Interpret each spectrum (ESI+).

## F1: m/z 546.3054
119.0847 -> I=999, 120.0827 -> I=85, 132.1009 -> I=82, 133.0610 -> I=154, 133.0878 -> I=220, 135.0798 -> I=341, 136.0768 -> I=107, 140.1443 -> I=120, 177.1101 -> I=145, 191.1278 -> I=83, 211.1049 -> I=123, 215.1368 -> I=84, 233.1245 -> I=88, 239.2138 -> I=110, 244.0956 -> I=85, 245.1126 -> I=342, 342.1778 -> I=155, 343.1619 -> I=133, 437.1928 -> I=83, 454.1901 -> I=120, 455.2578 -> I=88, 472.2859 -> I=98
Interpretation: Best ion formula, uncertain: C30H44NO8+. Estimated probability 0.51. RT = 7.6 min

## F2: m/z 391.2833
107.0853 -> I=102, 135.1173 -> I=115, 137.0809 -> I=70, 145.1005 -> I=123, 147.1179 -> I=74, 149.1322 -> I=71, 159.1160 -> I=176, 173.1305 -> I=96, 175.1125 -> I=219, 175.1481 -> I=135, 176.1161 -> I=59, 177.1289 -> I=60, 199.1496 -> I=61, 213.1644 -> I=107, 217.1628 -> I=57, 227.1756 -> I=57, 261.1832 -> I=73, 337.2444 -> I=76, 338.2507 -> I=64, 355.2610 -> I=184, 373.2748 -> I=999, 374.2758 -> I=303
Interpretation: Losses from the precursor: 2 H2O to 355.2610. Composition C24H39O4+; not identified further. This scan alone may not settle the call. RT = 7.7 min

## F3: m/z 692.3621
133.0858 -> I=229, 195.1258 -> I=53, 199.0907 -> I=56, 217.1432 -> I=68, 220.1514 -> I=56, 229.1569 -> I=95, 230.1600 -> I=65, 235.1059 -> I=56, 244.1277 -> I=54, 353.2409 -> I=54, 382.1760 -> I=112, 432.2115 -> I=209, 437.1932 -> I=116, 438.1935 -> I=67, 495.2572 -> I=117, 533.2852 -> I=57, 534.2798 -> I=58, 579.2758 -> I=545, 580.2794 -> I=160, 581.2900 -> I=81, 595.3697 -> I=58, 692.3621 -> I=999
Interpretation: C35H51N5NaO8+; most likely C35H51N5O8 as [M+Na]+. No structure assigned. Likely class: Polypeptides. Another ion of the same compound would help confirm this. Estimated probability 0.90. RT = 7.7 min

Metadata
Species: Staphylococcus aureus
Mass spectrometer: maXis
Method: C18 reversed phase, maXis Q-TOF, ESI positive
Setting: anaerobic
Medium: BHI with XAD16
Material: culture XAD16 extract
Extract: methanol-water (4:1)
Strain: JE2
Treatment: monoculture
Title: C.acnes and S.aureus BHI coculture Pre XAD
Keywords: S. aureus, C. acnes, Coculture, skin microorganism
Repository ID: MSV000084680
